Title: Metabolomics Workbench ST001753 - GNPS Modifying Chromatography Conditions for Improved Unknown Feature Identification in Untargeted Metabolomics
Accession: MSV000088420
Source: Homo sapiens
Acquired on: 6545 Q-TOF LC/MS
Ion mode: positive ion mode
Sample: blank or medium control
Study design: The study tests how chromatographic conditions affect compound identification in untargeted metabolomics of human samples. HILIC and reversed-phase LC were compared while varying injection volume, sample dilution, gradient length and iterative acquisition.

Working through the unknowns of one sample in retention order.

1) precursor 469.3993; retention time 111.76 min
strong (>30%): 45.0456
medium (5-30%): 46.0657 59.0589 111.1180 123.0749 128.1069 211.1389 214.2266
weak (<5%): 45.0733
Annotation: Tentative formulas, best first: C27H53N2O4+, score 0.53. Top candidate: [M+H]+ of C27H52N2O4. Assuming C27H53N2O4+: fragments: 128.1069 C7H14NO+, 111.1180 C8H15+, 46.0657 C2H8N+.

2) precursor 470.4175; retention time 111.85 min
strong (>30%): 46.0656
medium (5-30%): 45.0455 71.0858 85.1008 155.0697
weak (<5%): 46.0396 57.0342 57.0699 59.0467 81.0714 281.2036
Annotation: Tentative formulas, best first: C28H56NO4+, score 0.52. Assuming C28H56NO4+: fragments: 155.0697 C8H11O3+, 85.1008 C6H13+, 71.0858 C5H11+, 57.0699 C4H9+, 46.0656 C2H8N+.

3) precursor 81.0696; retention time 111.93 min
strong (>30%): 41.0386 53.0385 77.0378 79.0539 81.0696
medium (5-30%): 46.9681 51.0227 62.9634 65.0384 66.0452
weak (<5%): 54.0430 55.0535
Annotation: Ion formula probably C6H9+.
Fragment ions: 41.0386: C3H5+ (loss of C3H4); 51.0227: C4H3+ (loss of C2H6); 53.0385: C4H5+ (loss of C2H4); 65.0384: C5H5+ (loss of CH4); 81.0696: C6H9+ precursor

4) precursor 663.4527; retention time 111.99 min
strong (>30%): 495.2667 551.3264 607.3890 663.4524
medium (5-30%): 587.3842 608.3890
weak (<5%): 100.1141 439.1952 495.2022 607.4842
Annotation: Likely Tris(2,4-di-tert-butylphenyl)phosphate, CC(C)(C)c1ccc(OP(=O)(Oc2ccc(C(C)(C)C)cc2C(C)(C)C)Oc2ccc(C(C)(C)C)cc2C(C)(C)C)c(C(C)(C)C)c1 (C42H63O4P, [M+H]+).
Fragment ions: 495.2667: C30H40O4P+ (loss of C12H24); 551.3264: C34H48O4P+ (loss of C8H16); 607.3890: C38H56O4P+ (loss of C4H8); 663.4524: C42H64O4P+ precursor
Candidates for C42H63O4P [M+H]+, with the chance of each: Tris(2,4-di-tert-butylphenyl)phosphate, CC(C)(C)c1ccc(OP(=O)(Oc2ccc(C(C)(C)C)cc2C(C)(C)C)Oc2ccc(C(C)(C)C)cc2C(C)(C)C)c(C(C)(C)C)c1: 0.76; other: 0.24

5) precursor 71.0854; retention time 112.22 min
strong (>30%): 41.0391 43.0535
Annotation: The ion is C5H11+.
Fragment ions: 41.0391: C3H5+ (loss of C2H6); 43.0535: C3H7+ (loss of C2H4)

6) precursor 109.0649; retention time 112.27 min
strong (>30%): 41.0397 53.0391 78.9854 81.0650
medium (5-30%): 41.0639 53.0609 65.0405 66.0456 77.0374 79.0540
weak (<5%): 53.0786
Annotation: Ion formula probably C7H9O+. The call may need more than this one scan.
Fragment ions: 41.0397: C3H5+ (loss of C4H4O); 53.0391: C4H5+ (loss of C3H4O); 79.0540: C6H7+ (loss of CH2O)

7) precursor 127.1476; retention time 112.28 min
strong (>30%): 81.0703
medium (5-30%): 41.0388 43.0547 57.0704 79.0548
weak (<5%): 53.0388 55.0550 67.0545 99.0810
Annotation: The ion is C9H19+. Much of the strong signal is not assigned to this ion.

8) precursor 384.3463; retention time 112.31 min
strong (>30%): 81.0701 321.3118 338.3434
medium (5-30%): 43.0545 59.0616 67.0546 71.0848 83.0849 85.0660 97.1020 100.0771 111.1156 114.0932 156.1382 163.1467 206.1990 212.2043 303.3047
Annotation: The ion is C23H46NO3+.

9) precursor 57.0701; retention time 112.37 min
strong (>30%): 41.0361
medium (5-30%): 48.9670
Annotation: Ion formula probably C4H9+. May be an in-source fragment. Much of the strong signal is not assigned to this ion.

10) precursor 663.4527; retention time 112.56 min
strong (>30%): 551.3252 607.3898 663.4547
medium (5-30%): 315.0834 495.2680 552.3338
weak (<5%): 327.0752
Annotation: Likely Tris(2,4-di-tert-butylphenyl)phosphate, CC(C)(C)c1ccc(OP(=O)(Oc2ccc(C(C)(C)C)cc2C(C)(C)C)Oc2ccc(C(C)(C)C)cc2C(C)(C)C)c(C(C)(C)C)c1 (C42H63O4P, [M+H]+).
Fragment ions: 495.2680: C30H40O4P+ (loss of C12H24); 551.3252: C34H48O4P+ (loss of C8H16); 607.3898: C38H56O4P+ (loss of C4H8); 663.4547: C42H64O4P+ precursor
Candidates for C42H63O4P [M+H]+, with the chance of each: Tris(2,4-di-tert-butylphenyl)phosphate, CC(C)(C)c1ccc(OP(=O)(Oc2ccc(C(C)(C)C)cc2C(C)(C)C)Oc2ccc(C(C)(C)C)cc2C(C)(C)C)c(C(C)(C)C)c1: 0.77; other: 0.23

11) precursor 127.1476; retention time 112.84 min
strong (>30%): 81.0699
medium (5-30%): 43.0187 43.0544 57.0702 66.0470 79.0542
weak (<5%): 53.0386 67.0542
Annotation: The ion is C9H19+. Much of the strong signal is not assigned to this ion.

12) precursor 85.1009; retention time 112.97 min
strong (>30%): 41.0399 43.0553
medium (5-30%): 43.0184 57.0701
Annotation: The ion is C6H13+. May be an in-source fragment.

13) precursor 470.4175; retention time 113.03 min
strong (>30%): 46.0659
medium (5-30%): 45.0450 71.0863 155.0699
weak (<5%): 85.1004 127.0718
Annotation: Tentative formulas, best first: C28H56NO4+, score 0.56. Assuming C28H56NO4+: fragments: 155.0699 C8H11O3+, 85.1004 C6H13+, 71.0863 C5H11+, 46.0659 C2H8N+.

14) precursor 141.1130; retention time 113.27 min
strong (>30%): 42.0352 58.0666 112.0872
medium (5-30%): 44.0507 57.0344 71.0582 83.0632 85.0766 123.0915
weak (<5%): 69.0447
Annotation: Ion formula probably C6H13N4+. Another ion of the same compound would help confirm this.

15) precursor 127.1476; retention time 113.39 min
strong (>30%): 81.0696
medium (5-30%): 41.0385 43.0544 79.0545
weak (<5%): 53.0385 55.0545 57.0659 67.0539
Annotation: The ion is C9H19+. Much of the strong signal is not assigned to this ion.

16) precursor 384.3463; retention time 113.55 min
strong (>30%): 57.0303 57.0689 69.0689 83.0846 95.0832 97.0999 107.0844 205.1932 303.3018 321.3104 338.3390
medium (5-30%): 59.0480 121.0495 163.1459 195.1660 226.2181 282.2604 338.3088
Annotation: The ion is C23H46NO3+. A better scan would help confirm this.

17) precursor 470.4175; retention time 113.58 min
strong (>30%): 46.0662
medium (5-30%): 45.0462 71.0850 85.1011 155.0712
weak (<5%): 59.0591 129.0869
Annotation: Tentative formulas, best first: C28H56NO4+, score 0.48. Low-mass fragments fit 155.0712 C8H11O3+, 85.1011 C6H13+, 71.0850 C5H11+, 46.0662 C2H8N+.

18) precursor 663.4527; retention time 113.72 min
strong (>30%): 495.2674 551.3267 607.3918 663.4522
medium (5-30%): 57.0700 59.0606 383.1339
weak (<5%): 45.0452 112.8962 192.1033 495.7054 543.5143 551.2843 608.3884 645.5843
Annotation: Likely Tris(2,4-di-tert-butylphenyl)phosphate, CC(C)(C)c1ccc(OP(=O)(Oc2ccc(C(C)(C)C)cc2C(C)(C)C)Oc2ccc(C(C)(C)C)cc2C(C)(C)C)c(C(C)(C)C)c1 (C42H63O4P, [M+H]+). A better scan would help confirm this.
Fragment ions: 57.0700: C4H9+ from *C(C)(C)C; 495.2674: C30H40O4P+ (loss of C12H24); 551.3267: C34H48O4P+ (loss of C8H16); 607.3918: C38H56O4P+ (loss of C4H8); 663.4522: C42H64O4P+ precursor
Candidates for C42H63O4P [M+H]+, with the chance of each: Tris(2,4-di-tert-butylphenyl)phosphate, CC(C)(C)c1ccc(OP(=O)(Oc2ccc(C(C)(C)C)cc2C(C)(C)C)Oc2ccc(C(C)(C)C)cc2C(C)(C)C)c(C(C)(C)C)c1: 0.73; other: 0.27

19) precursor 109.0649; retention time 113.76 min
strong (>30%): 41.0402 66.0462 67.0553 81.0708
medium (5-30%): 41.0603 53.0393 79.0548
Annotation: C7H9O+; most likely C7H8O as [M+H]+. No structure assigned.
Fragment ions: 53.0393: C4H5+ (loss of C3H4O); 67.0553: C5H7+ (loss of C2H2O); 79.0548: C6H7+ (loss of CH2O); 81.0708: C6H9+ (loss of CO)

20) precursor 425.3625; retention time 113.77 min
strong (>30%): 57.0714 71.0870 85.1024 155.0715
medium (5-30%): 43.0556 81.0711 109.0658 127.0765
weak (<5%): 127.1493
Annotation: Ion formula probably C26H49O4+. The call may need more than this one scan.

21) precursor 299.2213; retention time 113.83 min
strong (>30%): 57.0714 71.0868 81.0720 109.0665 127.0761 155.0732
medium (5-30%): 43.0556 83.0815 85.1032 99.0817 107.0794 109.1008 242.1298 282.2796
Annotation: The ion is C17H31O4+. A better scan would help confirm this. Much of the strong signal is not assigned to this ion.

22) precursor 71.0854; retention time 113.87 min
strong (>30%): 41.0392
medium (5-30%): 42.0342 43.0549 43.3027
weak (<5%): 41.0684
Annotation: The ion is C5H11+.
Fragment ions: 41.0392: C3H5+ (loss of C2H6); 43.0549: C3H7+ (loss of C2H4)

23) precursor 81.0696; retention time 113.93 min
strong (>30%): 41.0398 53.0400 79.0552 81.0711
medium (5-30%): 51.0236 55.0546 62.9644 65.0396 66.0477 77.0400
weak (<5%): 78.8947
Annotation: The ion is C6H9+. May be an in-source fragment.

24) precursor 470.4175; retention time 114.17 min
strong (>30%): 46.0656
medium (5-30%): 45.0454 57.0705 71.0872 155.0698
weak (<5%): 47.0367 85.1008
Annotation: Tentative formulas, best first: C28H56NO4+, score 0.38. Low-mass fragments fit 57.0705 C4H9+, 46.0656 C2H8N+.

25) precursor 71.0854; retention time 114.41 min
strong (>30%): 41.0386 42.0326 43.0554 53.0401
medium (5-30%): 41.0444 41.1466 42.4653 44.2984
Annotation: The ion is C5H11+. May be an in-source fragment.
